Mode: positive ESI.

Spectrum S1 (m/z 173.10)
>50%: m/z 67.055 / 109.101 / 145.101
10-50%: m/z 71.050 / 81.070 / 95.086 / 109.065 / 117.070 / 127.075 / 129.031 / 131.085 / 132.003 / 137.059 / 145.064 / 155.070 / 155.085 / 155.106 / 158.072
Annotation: Small ions: 109.101 C8H13+, 95.086 C7H11+, 81.070 C6H9+. Elutes at 2667 s.

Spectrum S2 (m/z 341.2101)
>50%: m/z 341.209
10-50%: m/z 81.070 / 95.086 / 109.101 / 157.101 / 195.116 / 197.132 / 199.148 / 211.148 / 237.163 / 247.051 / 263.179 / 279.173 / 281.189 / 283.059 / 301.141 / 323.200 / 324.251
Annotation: Small ions: 157.101 C12H13+, 109.101 C8H13+, 95.086 C7H11+. Elutes at 2664 s.

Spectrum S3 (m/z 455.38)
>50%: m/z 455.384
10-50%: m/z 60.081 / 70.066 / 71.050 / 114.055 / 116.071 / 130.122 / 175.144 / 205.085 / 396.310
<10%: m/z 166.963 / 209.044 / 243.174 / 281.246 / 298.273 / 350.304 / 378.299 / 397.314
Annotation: Small ions: 130.122 C7H16NO+, 116.071 C5H10NO2+, 114.055 C5H8NO2+. Elutes at 2681 s.

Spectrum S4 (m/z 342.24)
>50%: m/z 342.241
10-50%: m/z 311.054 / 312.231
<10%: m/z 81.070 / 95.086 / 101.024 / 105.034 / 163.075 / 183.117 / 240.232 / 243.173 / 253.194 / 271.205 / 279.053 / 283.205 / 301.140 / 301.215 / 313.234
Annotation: Small ions: 101.024 C4H5O3+, 95.086 C7H11+. Elutes at 2677 s.

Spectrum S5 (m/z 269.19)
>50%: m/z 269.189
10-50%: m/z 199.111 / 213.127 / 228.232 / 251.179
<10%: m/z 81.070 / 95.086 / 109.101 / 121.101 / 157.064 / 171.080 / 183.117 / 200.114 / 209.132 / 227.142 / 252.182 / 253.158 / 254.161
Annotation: Small ions: 171.080 C12H11O+, 109.101 C8H13+, 95.086 C7H11+. Elutes at 2672 s.

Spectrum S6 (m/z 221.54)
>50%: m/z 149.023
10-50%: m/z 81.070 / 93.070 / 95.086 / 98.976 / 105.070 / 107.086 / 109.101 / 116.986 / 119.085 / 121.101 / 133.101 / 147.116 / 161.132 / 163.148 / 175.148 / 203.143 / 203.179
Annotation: Unassigned. Elutes at 2671 s.

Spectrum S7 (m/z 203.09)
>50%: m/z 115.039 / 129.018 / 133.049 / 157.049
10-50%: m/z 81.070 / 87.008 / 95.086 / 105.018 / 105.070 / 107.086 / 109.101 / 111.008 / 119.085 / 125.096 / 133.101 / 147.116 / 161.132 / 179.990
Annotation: Small ions: 157.049 C7H9O4+, 133.101 C10H13+, 133.049 C5H9O4+, 129.018 C5H5O4+, 125.096 C8H13O+, 119.085 C9H11+, 115.039 C5H7O3+, 105.070 C8H9+, 105.018 C3H5O4+, 95.086 C7H11+. Elutes at 2674 s.

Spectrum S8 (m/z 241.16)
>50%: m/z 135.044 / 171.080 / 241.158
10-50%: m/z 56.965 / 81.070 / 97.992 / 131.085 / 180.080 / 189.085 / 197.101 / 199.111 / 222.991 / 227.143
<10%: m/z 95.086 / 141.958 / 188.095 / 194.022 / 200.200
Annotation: Small ions: 171.080 C12H11O+, 131.085 C10H11+, 95.086 C7H11+. Elutes at 2675 s.

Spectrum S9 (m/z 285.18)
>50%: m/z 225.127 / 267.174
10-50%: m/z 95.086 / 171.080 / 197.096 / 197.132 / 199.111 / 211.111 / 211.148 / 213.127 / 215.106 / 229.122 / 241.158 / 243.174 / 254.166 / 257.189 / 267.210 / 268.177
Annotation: Small ions: 95.086 C7H11+. Elutes at 2670 s.

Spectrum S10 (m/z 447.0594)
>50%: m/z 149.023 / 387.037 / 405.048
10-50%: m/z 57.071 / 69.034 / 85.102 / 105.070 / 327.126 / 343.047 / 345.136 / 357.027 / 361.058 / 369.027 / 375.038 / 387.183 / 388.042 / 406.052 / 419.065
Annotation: Small ions: 105.070 C8H9+, 85.102 C6H13+. Elutes at 2666 s.

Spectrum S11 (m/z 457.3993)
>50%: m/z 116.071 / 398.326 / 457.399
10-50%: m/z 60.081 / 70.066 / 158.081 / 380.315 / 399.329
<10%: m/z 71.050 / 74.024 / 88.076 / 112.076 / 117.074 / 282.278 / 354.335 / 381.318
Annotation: Small ions: 158.081 C7H12NO3+, 116.071 C5H10NO2+, 112.076 C6H10NO+, 88.076 C4H10NO+. Elutes at 2665 s.

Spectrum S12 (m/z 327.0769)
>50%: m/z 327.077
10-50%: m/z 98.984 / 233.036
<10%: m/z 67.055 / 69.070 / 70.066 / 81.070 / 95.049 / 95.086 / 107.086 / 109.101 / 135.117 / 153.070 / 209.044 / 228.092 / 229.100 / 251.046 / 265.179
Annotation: Small ions: 109.101 C8H13+, 107.086 C8H11+, 95.086 C7H11+, 95.049 C6H7O+. Elutes at 2678 s.

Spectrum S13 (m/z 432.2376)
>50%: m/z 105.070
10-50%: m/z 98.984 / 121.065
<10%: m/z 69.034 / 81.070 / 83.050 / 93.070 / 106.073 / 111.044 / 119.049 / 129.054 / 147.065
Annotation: Small ions: 121.065 C8H9O+, 105.070 C8H9+, 93.070 C7H9+. Elutes at 2667 s.

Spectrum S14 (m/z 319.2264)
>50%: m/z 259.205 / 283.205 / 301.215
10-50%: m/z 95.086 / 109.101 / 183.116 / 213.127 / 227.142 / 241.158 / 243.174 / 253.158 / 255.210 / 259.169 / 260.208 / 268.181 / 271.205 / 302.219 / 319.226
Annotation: Small ions: 109.101 C8H13+, 95.086 C7H11+. Elutes at 2665 s.

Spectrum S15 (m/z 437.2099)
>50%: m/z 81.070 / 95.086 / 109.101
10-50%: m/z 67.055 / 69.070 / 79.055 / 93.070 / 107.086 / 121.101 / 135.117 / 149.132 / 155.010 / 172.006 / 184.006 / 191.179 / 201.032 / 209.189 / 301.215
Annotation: Small ions: 149.132 C11H17+, 135.117 C10H15+, 109.101 C8H13+, 107.086 C8H11+, 95.086 C7H11+, 93.070 C7H9+. Elutes at 2669 s.

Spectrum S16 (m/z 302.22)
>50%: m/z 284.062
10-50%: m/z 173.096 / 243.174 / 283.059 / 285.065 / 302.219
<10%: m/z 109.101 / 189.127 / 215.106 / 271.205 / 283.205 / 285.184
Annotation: Small ions: 109.101 C8H13+. Elutes at 2668 s.

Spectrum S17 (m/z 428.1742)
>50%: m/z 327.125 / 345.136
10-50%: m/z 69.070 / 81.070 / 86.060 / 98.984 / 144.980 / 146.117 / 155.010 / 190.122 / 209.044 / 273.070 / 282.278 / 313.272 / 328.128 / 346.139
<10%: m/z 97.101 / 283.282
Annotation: Small ions: 146.117 C7H16NO2+, 97.101 C7H13+, 86.060 C4H8NO+. Elutes at 2682 s.

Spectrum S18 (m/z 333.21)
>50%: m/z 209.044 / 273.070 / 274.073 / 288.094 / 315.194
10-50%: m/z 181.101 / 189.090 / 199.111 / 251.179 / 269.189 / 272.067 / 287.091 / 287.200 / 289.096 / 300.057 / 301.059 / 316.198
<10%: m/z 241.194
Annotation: Reads as calcium adduct ion (CaC17H34O2Na+). Estimated probability 0.63. Elutes at 2667 s.

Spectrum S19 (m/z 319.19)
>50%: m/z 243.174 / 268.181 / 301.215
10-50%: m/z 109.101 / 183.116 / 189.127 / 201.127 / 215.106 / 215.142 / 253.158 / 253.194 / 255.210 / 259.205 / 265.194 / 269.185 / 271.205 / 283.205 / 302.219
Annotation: Small ions: 109.101 C8H13+. Elutes at 2675 s.

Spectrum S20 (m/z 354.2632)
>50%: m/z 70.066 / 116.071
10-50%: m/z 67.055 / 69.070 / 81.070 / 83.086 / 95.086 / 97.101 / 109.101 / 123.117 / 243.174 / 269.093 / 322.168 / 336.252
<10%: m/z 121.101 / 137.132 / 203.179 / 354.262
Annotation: Small ions: 137.132 C10H17+, 123.117 C9H15+, 116.071 C5H10NO2+, 109.101 C8H13+, 97.101 C7H13+, 95.086 C7H11+. Elutes at 2675 s.

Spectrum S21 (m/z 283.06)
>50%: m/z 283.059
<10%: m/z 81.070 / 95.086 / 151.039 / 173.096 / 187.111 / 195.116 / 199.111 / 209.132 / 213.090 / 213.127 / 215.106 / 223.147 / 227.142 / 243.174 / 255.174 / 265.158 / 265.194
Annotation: Not annotated. Elutes at 2682 s.

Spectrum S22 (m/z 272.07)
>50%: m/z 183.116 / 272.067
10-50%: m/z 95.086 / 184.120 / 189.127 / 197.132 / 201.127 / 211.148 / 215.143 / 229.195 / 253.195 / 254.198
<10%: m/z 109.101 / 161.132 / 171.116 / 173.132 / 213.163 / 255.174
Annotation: Small ions: 109.101 C8H13+, 95.086 C7H11+. Elutes at 2666 s.

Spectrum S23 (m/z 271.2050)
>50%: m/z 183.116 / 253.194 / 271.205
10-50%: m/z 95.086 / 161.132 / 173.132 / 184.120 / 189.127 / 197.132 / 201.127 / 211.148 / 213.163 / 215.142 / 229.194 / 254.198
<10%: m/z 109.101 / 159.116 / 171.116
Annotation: Small ions: 173.132 C13H17+, 171.116 C13H15+, 161.132 C12H17+, 159.116 C12H15+, 109.101 C8H13+, 95.086 C7H11+. Elutes at 2672 s.

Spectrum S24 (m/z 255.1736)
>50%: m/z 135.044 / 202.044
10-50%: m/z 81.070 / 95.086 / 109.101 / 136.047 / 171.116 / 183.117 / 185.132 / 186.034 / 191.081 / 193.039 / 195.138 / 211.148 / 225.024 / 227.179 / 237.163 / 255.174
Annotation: Small ions: 171.116 C13H15+, 109.101 C8H13+, 95.086 C7H11+. Elutes at 2668 s.

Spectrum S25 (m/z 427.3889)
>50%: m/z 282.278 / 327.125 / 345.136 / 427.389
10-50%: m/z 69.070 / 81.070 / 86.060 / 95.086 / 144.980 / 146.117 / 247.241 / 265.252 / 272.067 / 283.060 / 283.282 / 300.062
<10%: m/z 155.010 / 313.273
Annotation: Small ions: 146.117 C7H16NO2+, 95.086 C7H11+. Elutes at 2676 s.

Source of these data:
Organism or sample type: Aspergillus wentii
Instrument: Q Exactive
Project: FAC-MS A terreus
